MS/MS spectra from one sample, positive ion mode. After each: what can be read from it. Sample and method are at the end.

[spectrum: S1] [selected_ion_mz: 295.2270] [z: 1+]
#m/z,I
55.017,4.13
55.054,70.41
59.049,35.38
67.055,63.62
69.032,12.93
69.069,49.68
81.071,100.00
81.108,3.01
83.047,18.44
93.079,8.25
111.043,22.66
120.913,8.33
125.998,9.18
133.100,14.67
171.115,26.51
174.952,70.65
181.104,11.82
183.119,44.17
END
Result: Composition C18H31O3+; not identified further. Retention 546 s.

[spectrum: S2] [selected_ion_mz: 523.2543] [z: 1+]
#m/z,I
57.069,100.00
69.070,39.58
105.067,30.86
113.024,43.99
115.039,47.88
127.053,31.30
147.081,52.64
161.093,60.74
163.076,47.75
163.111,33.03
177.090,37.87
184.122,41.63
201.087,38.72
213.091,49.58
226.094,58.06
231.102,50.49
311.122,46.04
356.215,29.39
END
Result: By mass alone: 163.111 C11H15O+, 115.039 C5H7O3+, 69.070 C5H9+, 57.069 C4H9+. Retention 552 s.

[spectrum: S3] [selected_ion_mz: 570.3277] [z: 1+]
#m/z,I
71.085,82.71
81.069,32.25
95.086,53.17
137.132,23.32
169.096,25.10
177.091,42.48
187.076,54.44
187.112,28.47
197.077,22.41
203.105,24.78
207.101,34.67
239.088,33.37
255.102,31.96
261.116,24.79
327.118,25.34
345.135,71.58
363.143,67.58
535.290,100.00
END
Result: Ion formula probably C29H48NO10+. This ion alone may not settle the call. Retention 554 s.

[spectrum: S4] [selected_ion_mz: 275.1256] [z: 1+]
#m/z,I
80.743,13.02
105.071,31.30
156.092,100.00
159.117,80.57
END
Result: Composition C14H20NaO4+; not identified further. Estimated probability 0.93. Retention 558 s.
Annotated peaks: m/z 105.071 C8H9+; m/z 159.117 C12H15+

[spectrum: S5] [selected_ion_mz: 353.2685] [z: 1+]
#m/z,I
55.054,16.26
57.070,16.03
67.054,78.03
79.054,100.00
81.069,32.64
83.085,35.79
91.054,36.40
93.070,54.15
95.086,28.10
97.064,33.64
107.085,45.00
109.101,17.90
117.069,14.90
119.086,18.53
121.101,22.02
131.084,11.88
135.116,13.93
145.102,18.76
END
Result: Probably MG 18:3, C21H36O4, as [M+H]+. Estimated probability 0.75. Retention 561 s.
Annotated peaks: m/z 55.054 C4H7+; m/z 57.070 C4H9+; m/z 67.054 C5H7+; m/z 79.054 C6H7+; m/z 83.085 C6H11+; m/z 91.054 C7H7+; m/z 93.070 C7H9+; m/z 95.086 C7H11+; m/z 97.064 C6H9O+; m/z 107.085 C8H11+; m/z 109.101 C8H13+; m/z 119.086 C9H11+; m/z 121.101 C9H13+; m/z 131.084 C10H11+; m/z 135.116 C10H15+

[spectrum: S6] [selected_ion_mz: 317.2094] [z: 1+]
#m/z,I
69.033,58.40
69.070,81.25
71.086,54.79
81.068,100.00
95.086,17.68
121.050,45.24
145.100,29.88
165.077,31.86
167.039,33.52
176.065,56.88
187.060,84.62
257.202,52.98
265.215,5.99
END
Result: By mass alone: 95.086 C7H11+, 69.070 C5H9+. Retention 563 s.

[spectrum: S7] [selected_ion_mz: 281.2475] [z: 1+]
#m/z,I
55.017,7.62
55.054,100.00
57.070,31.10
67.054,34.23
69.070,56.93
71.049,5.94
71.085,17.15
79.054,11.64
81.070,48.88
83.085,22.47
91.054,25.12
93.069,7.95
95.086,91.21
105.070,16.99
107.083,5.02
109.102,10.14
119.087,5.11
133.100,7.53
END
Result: Composition C18H33O2+; not identified further. Likely class: Fatty Acyls. Estimated probability 1.00. Retention 566 s.
Annotated peaks: m/z 55.017 C3H3O+; m/z 55.054 C4H7+; m/z 57.070 C4H9+; m/z 67.054 C5H7+; m/z 69.070 C5H9+; m/z 71.049 C4H7O+; m/z 71.085 C5H11+; m/z 79.054 C6H7+; m/z 81.070 C6H9+; m/z 83.085 C6H11+; m/z 91.054 C7H7+; m/z 95.086 C7H11+; m/z 105.070 C8H9+; m/z 109.102 C8H13+

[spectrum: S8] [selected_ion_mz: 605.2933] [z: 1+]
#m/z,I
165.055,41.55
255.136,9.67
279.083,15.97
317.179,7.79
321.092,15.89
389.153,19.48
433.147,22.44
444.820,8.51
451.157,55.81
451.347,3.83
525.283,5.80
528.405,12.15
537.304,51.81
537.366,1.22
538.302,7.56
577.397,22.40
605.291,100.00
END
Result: Ion formula probably C30H46NaO11+. Estimated probability 0.81. Retention 570 s.
Annotated peaks: m/z 165.055 C9H9O3+; m/z 255.136 C15H20NaO2+; m/z 279.083 C12H16NaO6+; m/z 433.147 C20H26NaO9+; m/z 451.157 C20H28NaO10+; m/z 525.283 C29H42NaO7+ (loss of CH4O4); m/z 605.291 C30H46NaO11+ precursor

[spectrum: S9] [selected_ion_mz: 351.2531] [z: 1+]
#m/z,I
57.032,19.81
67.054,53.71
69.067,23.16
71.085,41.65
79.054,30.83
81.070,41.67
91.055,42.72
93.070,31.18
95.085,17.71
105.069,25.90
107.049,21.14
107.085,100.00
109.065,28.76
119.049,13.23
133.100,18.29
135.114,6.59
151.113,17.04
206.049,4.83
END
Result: C21H35O4+; most likely C21H34O4 as [M+H]+. No structure assigned. Estimated probability 0.75. Retention 574 s.
Annotated peaks: m/z 67.054 C5H7+; m/z 71.085 C5H11+; m/z 79.054 C6H7+; m/z 81.070 C6H9+; m/z 91.055 C7H7+; m/z 93.070 C7H9+; m/z 95.085 C7H11+; m/z 105.069 C8H9+; m/z 107.049 C7H7O+; m/z 107.085 C8H11+; m/z 109.065 C7H9O+; m/z 119.049 C8H7O+

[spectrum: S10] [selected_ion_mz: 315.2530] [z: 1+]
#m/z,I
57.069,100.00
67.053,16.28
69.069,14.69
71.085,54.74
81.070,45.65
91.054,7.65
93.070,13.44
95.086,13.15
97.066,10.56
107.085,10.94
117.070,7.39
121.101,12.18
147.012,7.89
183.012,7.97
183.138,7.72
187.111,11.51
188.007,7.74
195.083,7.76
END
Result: Composition C18H35O4+; not identified further. This scan alone may not settle the call. Estimated probability 0.91. Retention 577 s.
Annotated peaks: m/z 57.069 C4H9+; m/z 67.053 C5H7+; m/z 69.069 C5H9+; m/z 71.085 C5H11+; m/z 81.070 C6H9+; m/z 91.054 C7H7+; m/z 93.070 C7H9+; m/z 95.086 C7H11+; m/z 97.066 C6H9O+; m/z 107.085 C8H11+; m/z 117.070 C9H9+; m/z 121.101 C9H13+; m/z 183.138 C11H19O2+

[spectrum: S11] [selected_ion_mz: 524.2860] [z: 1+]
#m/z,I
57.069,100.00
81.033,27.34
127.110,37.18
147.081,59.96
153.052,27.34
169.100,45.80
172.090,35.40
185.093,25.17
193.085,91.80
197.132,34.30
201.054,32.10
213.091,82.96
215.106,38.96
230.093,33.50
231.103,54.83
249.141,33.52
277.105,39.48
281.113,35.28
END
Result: Ion formula probably C27H42NO9+. This ion alone may not settle the call. Retention 578 s.

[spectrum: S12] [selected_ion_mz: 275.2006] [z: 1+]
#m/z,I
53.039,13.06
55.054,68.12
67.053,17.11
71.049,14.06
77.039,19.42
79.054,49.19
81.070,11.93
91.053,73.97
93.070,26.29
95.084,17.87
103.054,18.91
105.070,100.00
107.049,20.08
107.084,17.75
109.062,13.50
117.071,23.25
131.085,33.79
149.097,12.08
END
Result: Composition C18H27O2+; not identified further. This scan alone may not settle the call. Estimated probability 0.97. Retention 583 s.
Annotated peaks: m/z 53.039 C4H5+; m/z 55.054 C4H7+; m/z 71.049 C4H7O+; m/z 77.039 C6H5+; m/z 79.054 C6H7+; m/z 81.070 C6H9+; m/z 93.070 C7H9+; m/z 103.054 C8H7+; m/z 105.070 C8H9+; m/z 107.049 C7H7O+; m/z 117.071 C9H9+; m/z 131.085 C10H11+
Chance of each structure for C18H26O2 [M+H]+: Empenthrin, C#CC(OC(=O)C1C(C=C(C)C)C1(C)C)C(C)=CCC, p=0.10; Cinmethylin, Cc1ccccc1COC1CC2(C(C)C)CCC1(C)O2, p=0.07; none of these, p=0.83

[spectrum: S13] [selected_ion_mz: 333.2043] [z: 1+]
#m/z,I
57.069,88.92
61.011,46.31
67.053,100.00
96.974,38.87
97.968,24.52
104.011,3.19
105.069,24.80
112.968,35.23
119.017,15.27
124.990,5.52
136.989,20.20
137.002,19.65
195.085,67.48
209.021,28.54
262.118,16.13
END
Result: By mass alone: 105.069 C8H9+, 57.069 C4H9+. Retention 583 s.

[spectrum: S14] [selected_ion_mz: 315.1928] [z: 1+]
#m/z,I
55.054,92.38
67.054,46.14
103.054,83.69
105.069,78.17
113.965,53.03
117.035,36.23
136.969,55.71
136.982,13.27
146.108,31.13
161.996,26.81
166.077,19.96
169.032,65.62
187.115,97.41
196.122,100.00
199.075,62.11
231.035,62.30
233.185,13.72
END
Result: Composition C18H28NaO3+; not identified further. This ion alone may not settle the call. Retention 587 s.

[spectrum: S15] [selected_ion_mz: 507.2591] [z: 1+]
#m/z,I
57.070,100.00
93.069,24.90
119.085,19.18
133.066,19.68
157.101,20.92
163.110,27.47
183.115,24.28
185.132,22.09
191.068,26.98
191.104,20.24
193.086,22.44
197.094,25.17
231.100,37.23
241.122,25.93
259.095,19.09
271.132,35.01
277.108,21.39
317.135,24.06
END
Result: Ion formula probably C27H39O9+. Estimated probability 0.84. Retention 597 s.
Annotated peaks: m/z 57.070 C4H9+; m/z 93.069 C7H9+; m/z 119.085 C9H11+; m/z 157.101 C12H13+; m/z 185.132 C14H17+; m/z 193.086 C11H13O3+; m/z 231.100 C14H15O3+; m/z 241.122 C16H17O2+; m/z 259.095 C15H15O4+; m/z 271.132 C17H19O3+

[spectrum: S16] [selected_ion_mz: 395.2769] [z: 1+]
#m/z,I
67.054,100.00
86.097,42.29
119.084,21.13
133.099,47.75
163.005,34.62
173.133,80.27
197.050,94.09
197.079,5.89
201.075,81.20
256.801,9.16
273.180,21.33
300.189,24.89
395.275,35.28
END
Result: By mass alone: 86.097 C5H12N+, 67.054 C5H7+. Retention 598 s.

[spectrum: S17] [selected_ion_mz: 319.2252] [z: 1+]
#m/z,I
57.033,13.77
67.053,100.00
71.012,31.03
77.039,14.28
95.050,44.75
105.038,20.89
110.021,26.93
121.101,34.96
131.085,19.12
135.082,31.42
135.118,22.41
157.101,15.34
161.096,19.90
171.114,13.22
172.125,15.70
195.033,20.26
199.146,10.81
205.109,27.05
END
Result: By mass alone: 157.101 C12H13+, 121.101 C9H13+, 95.050 C6H7O+, 77.039 C6H5+, 57.033 C3H5O+. Retention 601 s.

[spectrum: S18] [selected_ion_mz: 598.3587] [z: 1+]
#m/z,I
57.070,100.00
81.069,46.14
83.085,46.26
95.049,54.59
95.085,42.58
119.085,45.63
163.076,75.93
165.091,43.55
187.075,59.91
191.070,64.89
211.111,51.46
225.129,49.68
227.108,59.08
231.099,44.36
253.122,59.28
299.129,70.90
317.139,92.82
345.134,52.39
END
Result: Ion formula probably C31H52NO10+. Estimated probability 0.60. Retention 605 s.
Annotated peaks: m/z 57.070 C4H9+; m/z 81.069 C6H9+; m/z 83.085 C6H11+; m/z 95.049 C6H7O+; m/z 95.085 C7H11+; m/z 119.085 C9H11+; m/z 163.076 C10H11O2+; m/z 165.091 C10H13O2+; m/z 187.075 C12H11O2+; m/z 191.070 C11H11O3+; m/z 211.111 C15H15O+; m/z 253.122 C17H17O2+; m/z 299.129 C21H17NO+•; m/z 317.139 C18H21O5+

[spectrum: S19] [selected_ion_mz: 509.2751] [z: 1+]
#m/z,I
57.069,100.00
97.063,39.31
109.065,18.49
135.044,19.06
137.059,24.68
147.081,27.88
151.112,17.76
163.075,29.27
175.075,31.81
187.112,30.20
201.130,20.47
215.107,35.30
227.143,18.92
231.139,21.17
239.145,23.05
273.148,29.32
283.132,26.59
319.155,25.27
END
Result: By mass alone: 151.112 C10H15O+, 109.065 C7H9O+, 57.069 C4H9+. Retention 608 s.

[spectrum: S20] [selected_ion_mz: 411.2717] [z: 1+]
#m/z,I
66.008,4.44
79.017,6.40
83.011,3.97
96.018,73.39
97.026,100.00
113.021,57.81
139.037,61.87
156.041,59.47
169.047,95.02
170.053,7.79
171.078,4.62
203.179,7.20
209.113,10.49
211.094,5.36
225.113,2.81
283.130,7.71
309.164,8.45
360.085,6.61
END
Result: C21H40NaO6+; most likely C21H40O6 as [M+Na]+. No structure assigned. Estimated probability 0.82. Retention 609 s.
Annotated peaks: m/z 79.017 C5H3O+; m/z 97.026 C3H6NaO2+; m/z 113.021 C3H6NaO3+; m/z 139.037 C5H8NaO3+; m/z 156.041 C7H8O4+•; m/z 169.047 C6H10NaO4+; m/z 203.179 C15H23+; m/z 211.094 C9H16NaO4+

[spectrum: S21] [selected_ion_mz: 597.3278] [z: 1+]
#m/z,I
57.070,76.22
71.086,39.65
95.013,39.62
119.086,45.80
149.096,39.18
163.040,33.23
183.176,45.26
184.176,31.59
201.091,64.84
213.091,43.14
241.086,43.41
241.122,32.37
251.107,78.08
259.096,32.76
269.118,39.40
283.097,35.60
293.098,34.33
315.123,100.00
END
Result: By mass alone: 149.096 C10H13O+, 119.086 C9H11+, 95.013 C5H3O2+, 71.086 C5H11+, 57.070 C4H9+. Retention 613 s.

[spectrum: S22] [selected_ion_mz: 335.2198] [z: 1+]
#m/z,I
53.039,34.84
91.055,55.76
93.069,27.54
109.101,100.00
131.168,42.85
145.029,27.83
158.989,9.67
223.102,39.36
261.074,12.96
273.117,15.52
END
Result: Ion formula probably C18H32NaO4+. Estimated probability 0.66. Retention 615 s.
Annotated peaks: m/z 53.039 C4H5+; m/z 91.055 C7H7+; m/z 93.069 C7H9+; m/z 109.101 C8H13+

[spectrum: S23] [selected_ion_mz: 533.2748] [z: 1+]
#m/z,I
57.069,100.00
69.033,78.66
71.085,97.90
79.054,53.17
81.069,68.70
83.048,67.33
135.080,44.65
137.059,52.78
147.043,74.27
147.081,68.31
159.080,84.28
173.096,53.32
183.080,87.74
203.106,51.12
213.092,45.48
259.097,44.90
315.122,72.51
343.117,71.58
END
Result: Ion formula probably C29H41O9+. Estimated probability 0.85. Retention 623 s.
Annotated peaks: m/z 57.069 C4H9+; m/z 69.033 C4H5O+; m/z 71.085 C5H11+; m/z 79.054 C6H7+; m/z 81.069 C6H9+; m/z 83.048 C5H7O+; m/z 135.080 C9H11O+; m/z 137.059 C8H9O2+; m/z 147.043 C9H7O2+; m/z 147.081 C10H11O+; m/z 159.080 C11H11O+; m/z 173.096 C12H13O+; m/z 183.080 C13H11O+; m/z 203.106 C13H15O2+; m/z 259.097 C15H15O4+; m/z 315.122 C18H19O5+; m/z 343.117 C19H19O6+

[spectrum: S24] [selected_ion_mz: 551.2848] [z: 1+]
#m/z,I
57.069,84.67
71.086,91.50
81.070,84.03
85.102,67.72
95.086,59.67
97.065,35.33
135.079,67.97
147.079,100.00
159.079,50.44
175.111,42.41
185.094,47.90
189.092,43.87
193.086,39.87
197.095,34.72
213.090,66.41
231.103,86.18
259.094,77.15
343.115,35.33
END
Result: C29H43O10+; most likely C29H42O10 as [M+H]+. No structure assigned. This scan alone may not settle the call. Estimated probability 0.89. Retention 624 s.
Annotated peaks: m/z 57.069 C4H9+; m/z 71.086 C5H11+; m/z 81.070 C6H9+; m/z 85.102 C6H13+; m/z 95.086 C7H11+; m/z 97.065 C6H9O+; m/z 147.079 C10H11O+; m/z 175.111 C12H15O+; m/z 189.092 C12H13O2+; m/z 193.086 C11H13O3+; m/z 213.090 C14H13O2+

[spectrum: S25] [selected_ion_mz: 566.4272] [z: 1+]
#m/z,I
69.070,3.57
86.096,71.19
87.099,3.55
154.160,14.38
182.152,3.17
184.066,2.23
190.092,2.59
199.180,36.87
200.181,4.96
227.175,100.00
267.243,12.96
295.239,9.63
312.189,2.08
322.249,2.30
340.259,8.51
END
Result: Tentatively Viscumamide, CCC(C)C1NC(=O)C(CC(C)C)NC(=O)C(C(C)CC)NC(=O)C(CC(C)C)NC(=O)C(CC(C)C)NC1=O or a related isomer (C30H55N5O5, [M+H]+). Likely class: Carboxylic acids and derivatives. Estimated probability 0.51. Retention 630 s.
Annotated peaks: m/z 86.096 C5H12N+; m/z 154.160 C10H20N+; m/z 199.180 C11H23N2O+; m/z 227.175 C12H23N2O2+; m/z 267.243 C16H31N2O+; m/z 295.239 C17H31N2O2+; m/z 340.259 C18H34N3O3+
Chance of each structure for C30H55N5O5 [M+H]+: CC(C)CC1NC(=O)C(CC(C)C)NC(=O)C(CC(C)C)NC(=O)C(CC(C)C)NC(=O)C(CC(C)C)NC1=O, p=0.19; Viscumamide, CCC(C)C1NC(=O)C(CC(C)C)NC(=O)C(C(C)CC)NC(=O)C(CC(C)C)NC(=O)C(CC(C)C)NC1=O, p=0.13; Clavatustide C, CCC(C)C1NC(=O)C(CC(C)C)NC(=O)C(CC(C)C)NC(=O)C(CC(C)C)NC(=O)C(C(C)CC)NC1=O, p=0.07; Cyclo-(L-Ile-Leu-Leu-Leu-Leu), CCC(C)C1NC(=O)C(CC(C)C)NC(=O)C(CC(C)C)NC(=O)C(CC(C)C)NC(=O)C(CC(C)C)NC1=O, p=0.07; none of these, p=0.54

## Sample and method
Organism or sample type: Austrobuxus carunculatus
Preparation in this study: Fruit extracted with ethyl acetate; Agilent 6540 Q-TOF LC-MS/MS, DDA, positive ionisation.
Sample: extract: ethyl acetate; method: Agilent 6540 Q-TOF, DDA, positive mode; material: fruit
Study: Austrobuxus carunculatus submission
